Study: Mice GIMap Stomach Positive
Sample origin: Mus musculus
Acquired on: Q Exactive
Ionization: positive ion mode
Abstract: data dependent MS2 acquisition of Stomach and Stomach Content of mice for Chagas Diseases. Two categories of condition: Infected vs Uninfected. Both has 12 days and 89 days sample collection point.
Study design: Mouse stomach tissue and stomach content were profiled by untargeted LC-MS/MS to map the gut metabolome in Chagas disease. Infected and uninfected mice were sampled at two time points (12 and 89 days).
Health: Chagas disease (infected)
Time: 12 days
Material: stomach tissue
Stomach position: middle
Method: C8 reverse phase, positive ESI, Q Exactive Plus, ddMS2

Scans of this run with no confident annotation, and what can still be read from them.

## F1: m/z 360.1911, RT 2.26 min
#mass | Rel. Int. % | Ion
70.0650 | 100 | C4H8N+
72.0807 | 23 | C4H10N+
84.0442 | 6 | C4H6NO+
84.0806 | 7 | C5H10N+
86.0962 | 39 | C5H12N+
87.0995 | 5 | 
116.0703 | 12 | C5H10NO2+
120.0805 | 17 | C8H10N+
129.1019 | 4 | C6H13N2O+
132.1016 | 5 | C6H14NO2+
201.1229 | 11 | C9H17N2O3+ loss of C10H9NO
213.1229 | 7 | C10H17N2O3+ loss of C9H9NO
217.1331 | 16 | C13H17N2O+ loss of C6H9NO3
229.1177 | 9 | C10H17N2O4+ loss of C9H9N
245.1279 | 16 | C14H17N2O2+ loss of C5H9NO2
263.1387 | 6 | C14H19N2O3+ loss of C5H7NO
360.1909 | 9 | C19H26N3O4+ precursor
-> C19H26N3O4+; most likely C19H25N3O4 as [M+H]+. No structure assigned.
Candidates for C19H25N3O4 [M+H]+, with the chance of each: Pro-Phe-Pro, O=C(NC(Cc1ccccc1)C(=O)N1CCCC1C(=O)O)C1CCCN1 (49%); Phe-Pro-Pro, NC(Cc1ccccc1)C(=O)N1CCCC1C(=O)N1CCCC1C(=O)O (6%); other (45%)

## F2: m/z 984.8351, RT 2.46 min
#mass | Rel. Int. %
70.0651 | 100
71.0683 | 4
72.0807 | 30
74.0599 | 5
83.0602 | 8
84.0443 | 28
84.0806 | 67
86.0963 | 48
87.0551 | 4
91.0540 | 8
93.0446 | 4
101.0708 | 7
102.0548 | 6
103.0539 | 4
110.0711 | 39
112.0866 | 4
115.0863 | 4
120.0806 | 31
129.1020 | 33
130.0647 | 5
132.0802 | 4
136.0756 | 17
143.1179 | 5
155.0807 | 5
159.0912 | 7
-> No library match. No formula scored well. By mass alone: 159.0912 C10H11N2+, 136.0756 C8H10NO+, 130.0647 C9H8N+, 129.1020 C6H13N2O+, 120.0806 C8H10N+, 110.0711 C5H8N3+, 102.0548 C4H8NO2+, 101.0708 C4H9N2O+, 91.0540 C7H7+, 86.0963 C5H12N+, 84.0806 C5H10N+, 84.0443 C4H6NO+, 83.0602 C4H7N2+, 72.0807 C4H10N+, 70.0651 C4H8N+.

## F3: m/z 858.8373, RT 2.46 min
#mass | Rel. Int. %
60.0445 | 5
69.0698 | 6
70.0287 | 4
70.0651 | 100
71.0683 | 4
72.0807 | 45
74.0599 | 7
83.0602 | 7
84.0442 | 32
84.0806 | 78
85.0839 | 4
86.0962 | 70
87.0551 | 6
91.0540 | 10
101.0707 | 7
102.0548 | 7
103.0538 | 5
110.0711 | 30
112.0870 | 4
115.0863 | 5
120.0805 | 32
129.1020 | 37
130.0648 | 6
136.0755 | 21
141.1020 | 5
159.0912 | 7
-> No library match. No formula scored well. By mass alone: 159.0912 C10H11N2+, 141.1020 C7H13N2O+, 136.0755 C8H10NO+, 130.0648 C9H8N+, 129.1020 C6H13N2O+, 120.0805 C8H10N+, 110.0711 C5H8N3+, 102.0548 C4H8NO2+, 101.0707 C4H9N2O+, 91.0540 C7H7+, 87.0551 C3H7N2O+, 86.0962 C5H12N+, 84.0806 C5H10N+, 84.0442 C4H6NO+, 83.0602 C4H7N2+, 74.0599 C3H8NO+, 72.0807 C4H10N+, 70.0651 C4H8N+, 69.0698 C5H9+, 60.0445 C2H6NO+.

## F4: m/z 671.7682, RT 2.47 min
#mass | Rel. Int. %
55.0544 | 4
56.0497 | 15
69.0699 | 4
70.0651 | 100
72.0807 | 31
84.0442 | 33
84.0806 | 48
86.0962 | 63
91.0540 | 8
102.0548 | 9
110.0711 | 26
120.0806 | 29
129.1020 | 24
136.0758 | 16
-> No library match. No formula scored well. By mass alone: 136.0758 C8H10NO+, 129.1020 C6H13N2O+, 120.0806 C8H10N+, 110.0711 C5H8N3+, 102.0548 C4H8NO2+, 91.0540 C7H7+, 86.0962 C5H12N+, 84.0806 C5H10N+, 84.0442 C4H6NO+, 72.0807 C4H10N+, 70.0651 C4H8N+, 56.0497 C3H6N+.

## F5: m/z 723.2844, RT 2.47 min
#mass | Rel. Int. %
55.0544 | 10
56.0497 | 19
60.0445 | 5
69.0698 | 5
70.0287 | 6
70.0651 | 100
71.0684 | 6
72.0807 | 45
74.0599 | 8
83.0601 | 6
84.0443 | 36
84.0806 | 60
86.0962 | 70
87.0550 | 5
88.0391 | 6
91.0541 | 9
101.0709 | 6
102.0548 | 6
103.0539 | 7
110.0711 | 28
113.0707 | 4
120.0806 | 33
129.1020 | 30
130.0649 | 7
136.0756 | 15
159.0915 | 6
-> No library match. Tentative formulas, best first: C36H43N4O12+, score 0.08. By mass alone: 159.0915 C10H11N2+, 136.0756 C8H10NO+, 130.0649 C9H8N+, 129.1020 C6H13N2O+, 120.0806 C8H10N+, 110.0711 C5H8N3+, 103.0539 C8H7+, 102.0548 C4H8NO2+, 101.0709 C4H9N2O+, 91.0541 C7H7+, 88.0391 C3H6NO2+, 86.0962 C5H12N+, 84.0806 C5H10N+, 84.0443 C4H6NO+, 83.0601 C4H7N2+, 74.0599 C3H8NO+, 72.0807 C4H10N+, 70.0651 C4H8N+, 70.0287 C3H4NO+, 69.0698 C5H9+, 60.0445 C2H6NO+, 56.0497 C3H6N+, 55.0544 C4H7+.

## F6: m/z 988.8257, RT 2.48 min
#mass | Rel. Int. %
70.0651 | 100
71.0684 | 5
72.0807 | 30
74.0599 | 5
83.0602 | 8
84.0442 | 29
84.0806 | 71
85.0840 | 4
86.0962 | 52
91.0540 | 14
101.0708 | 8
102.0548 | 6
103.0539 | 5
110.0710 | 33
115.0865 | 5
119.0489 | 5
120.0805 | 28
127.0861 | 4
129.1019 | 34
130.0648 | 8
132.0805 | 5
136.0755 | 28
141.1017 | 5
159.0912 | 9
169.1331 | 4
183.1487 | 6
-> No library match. No formula scored well. By mass alone: 159.0912 C10H11N2+, 136.0755 C8H10NO+, 132.0805 C9H10N+, 130.0648 C9H8N+, 129.1019 C6H13N2O+, 120.0805 C8H10N+, 110.0710 C5H8N3+, 102.0548 C4H8NO2+, 101.0708 C4H9N2O+, 91.0540 C7H7+, 86.0962 C5H12N+, 84.0806 C5H10N+, 84.0442 C4H6NO+, 83.0602 C4H7N2+, 74.0599 C3H8NO+, 72.0807 C4H10N+, 70.0651 C4H8N+.

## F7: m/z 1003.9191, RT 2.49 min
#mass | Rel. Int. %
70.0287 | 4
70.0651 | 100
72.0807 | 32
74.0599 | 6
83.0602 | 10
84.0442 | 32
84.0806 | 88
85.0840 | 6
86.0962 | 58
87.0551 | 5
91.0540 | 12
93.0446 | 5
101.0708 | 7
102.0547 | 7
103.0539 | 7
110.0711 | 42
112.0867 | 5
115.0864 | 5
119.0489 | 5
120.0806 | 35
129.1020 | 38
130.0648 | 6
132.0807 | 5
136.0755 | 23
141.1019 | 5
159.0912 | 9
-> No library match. No formula scored well. By mass alone: 159.0912 C10H11N2+, 141.1019 C7H13N2O+, 136.0755 C8H10NO+, 130.0648 C9H8N+, 129.1020 C6H13N2O+, 120.0806 C8H10N+, 115.0864 C5H11N2O+, 110.0711 C5H8N3+, 103.0539 C8H7+, 102.0547 C4H8NO2+, 101.0708 C4H9N2O+, 93.0446 C5H5N2+, 91.0540 C7H7+, 87.0551 C3H7N2O+, 86.0962 C5H12N+, 84.0806 C5H10N+, 84.0442 C4H6NO+, 83.0602 C4H7N2+, 74.0599 C3H8NO+, 72.0807 C4H10N+, 70.0651 C4H8N+.

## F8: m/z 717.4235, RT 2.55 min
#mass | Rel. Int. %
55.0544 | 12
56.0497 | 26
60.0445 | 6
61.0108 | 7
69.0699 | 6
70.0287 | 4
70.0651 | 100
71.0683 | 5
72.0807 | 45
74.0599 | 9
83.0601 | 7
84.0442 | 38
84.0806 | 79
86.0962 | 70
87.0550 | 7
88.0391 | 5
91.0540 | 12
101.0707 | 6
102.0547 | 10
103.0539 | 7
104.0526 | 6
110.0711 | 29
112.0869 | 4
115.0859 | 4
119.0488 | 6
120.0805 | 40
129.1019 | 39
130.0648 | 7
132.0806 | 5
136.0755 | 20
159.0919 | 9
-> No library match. No formula scored well. By mass alone: 159.0919 C10H11N2+, 136.0755 C8H10NO+, 130.0648 C9H8N+, 129.1019 C6H13N2O+, 120.0805 C8H10N+, 110.0711 C5H8N3+, 103.0539 C8H7+, 102.0547 C4H8NO2+, 101.0707 C4H9N2O+, 91.0540 C7H7+, 88.0391 C3H6NO2+, 87.0550 C3H7N2O+, 86.0962 C5H12N+, 84.0806 C5H10N+, 84.0442 C4H6NO+, 83.0601 C4H7N2+, 74.0599 C3H8NO+, 72.0807 C4H10N+, 70.0651 C4H8N+, 69.0699 C5H9+, 60.0445 C2H6NO+, 56.0497 C3H6N+, 55.0544 C4H7+.
